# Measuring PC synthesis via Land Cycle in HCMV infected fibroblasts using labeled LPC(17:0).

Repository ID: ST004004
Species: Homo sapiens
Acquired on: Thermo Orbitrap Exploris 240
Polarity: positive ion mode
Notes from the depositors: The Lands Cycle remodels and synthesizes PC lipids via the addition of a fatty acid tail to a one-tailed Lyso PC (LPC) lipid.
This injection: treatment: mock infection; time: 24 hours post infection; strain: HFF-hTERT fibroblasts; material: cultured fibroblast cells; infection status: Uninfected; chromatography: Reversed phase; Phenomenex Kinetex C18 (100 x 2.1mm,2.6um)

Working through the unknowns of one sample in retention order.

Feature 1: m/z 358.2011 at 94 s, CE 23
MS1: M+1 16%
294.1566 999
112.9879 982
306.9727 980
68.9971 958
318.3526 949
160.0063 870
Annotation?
Tentative composition C21H28NO4+. This scan alone may not settle the call.

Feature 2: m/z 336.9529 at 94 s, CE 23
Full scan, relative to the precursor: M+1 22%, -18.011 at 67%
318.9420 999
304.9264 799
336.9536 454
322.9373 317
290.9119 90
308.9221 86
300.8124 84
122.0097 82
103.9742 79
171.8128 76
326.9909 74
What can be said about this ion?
Reads as inorganic or metal-containing ion. Estimated probability 0.80.

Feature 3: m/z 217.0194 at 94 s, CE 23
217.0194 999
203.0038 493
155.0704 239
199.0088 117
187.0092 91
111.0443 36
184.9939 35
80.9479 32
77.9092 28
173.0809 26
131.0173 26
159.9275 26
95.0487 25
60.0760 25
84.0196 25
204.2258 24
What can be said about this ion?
Neutral losses: H2O to 199.0088, CH2O to 187.0092. No formula scored well. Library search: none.

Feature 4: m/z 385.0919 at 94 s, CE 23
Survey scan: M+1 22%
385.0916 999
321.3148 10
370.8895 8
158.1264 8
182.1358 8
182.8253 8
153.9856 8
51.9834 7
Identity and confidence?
Tentative composition C20H17O8+. This scan alone may not settle the call.

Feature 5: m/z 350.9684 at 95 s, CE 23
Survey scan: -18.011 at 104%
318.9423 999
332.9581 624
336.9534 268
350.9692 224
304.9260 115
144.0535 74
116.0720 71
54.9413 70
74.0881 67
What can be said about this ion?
Reads as inorganic or metal-containing ion. Estimated probability 0.80.

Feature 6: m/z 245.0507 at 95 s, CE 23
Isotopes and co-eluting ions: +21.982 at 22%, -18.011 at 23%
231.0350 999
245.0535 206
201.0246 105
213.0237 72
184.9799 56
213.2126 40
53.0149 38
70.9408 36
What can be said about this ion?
Tentative formulas, best first: C10H14ClN2OS+ (score 0.28, explains 55%). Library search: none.

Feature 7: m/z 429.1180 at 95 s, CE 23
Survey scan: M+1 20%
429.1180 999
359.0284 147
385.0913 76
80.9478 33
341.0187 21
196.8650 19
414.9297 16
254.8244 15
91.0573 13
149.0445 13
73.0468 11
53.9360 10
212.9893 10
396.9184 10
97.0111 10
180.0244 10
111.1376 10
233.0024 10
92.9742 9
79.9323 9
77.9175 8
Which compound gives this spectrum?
Reads as siloxane background ion. Estimated probability 0.95.

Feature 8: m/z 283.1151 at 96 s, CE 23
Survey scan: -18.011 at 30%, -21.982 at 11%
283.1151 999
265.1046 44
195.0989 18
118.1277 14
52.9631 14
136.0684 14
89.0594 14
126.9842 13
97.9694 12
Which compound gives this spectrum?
Tentative composition C12H20NaO6+. Estimated probability 0.74.
Fragment ions: 89.0594: C4H9O2+ | 195.0989: C9H16NaO3+ | 265.1046: C12H18NaO5+ | 283.1151: C12H20NaO6+ precursor

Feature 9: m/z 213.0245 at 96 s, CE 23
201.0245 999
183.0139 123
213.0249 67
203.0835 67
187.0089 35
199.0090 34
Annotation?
Neutral losses: CH2O to 183.0139. Tentative formulas, best first: C6H13O4S2+ (score 0.51, explains 89%); C9H10ClN2S+ (score 0.48, explains 61%). Top candidate: [M+H]+ of C6H12O4S2. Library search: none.

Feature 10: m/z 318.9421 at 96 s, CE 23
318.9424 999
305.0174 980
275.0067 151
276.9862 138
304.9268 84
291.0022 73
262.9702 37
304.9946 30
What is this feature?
Reads as inorganic or metal-containing ion. This scan alone may not settle the call. Estimated probability 0.78. The spectrum may be mixed.

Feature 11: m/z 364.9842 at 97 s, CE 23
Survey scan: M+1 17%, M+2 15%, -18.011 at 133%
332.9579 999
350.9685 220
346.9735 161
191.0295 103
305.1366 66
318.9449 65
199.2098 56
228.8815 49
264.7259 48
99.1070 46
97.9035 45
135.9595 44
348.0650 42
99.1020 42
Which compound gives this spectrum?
Reads as inorganic or metal-containing ion. Estimated probability 0.80.

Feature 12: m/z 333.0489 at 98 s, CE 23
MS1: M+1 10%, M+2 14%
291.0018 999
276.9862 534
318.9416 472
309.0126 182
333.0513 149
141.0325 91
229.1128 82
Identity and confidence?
Neutral losses: C3H6 to 291.0018, C4H8 to 276.9862. No formula scored well. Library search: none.

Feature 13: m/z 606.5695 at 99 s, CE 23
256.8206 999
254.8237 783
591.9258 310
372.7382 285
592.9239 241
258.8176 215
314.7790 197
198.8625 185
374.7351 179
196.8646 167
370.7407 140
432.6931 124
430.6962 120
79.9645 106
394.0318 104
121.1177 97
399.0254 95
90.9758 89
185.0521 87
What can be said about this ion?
Reads as inorganic or metal-containing ion. Estimated probability 0.80.

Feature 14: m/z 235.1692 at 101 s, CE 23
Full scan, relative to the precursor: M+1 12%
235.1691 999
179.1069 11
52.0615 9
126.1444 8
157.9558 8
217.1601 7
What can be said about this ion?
Tentative composition C15H23O2+.

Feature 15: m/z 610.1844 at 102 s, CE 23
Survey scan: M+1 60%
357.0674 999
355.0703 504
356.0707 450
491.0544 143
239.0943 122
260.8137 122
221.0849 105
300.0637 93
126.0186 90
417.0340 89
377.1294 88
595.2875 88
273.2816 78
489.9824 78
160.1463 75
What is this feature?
Reads as siloxane background ion. This scan alone may not settle the call. Estimated probability 0.93.

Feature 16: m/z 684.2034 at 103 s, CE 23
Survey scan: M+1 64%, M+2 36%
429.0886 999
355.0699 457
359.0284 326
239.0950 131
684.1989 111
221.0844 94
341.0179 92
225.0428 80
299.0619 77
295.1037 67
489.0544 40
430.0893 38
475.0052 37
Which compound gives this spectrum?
Reads as siloxane background ion. Estimated probability 0.95.

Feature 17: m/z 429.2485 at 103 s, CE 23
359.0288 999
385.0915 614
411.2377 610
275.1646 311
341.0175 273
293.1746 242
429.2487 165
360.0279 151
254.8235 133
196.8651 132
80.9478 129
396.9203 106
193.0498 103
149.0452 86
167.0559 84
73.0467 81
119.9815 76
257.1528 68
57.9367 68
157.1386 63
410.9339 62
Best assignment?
Neutral losses: H2O to 411.2377. No formula scored well. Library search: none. The spectrum may be mixed.

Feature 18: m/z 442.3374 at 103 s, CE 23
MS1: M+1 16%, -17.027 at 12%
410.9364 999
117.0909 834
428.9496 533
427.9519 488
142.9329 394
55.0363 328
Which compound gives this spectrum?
Tentative composition C21H48NO8+. Another ion of the same compound would help confirm this.

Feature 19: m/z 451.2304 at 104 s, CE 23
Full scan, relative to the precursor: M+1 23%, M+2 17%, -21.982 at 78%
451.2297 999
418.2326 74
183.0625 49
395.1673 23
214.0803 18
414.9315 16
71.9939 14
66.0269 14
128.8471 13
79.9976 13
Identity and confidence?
Tentative composition C22H36NaO8+.
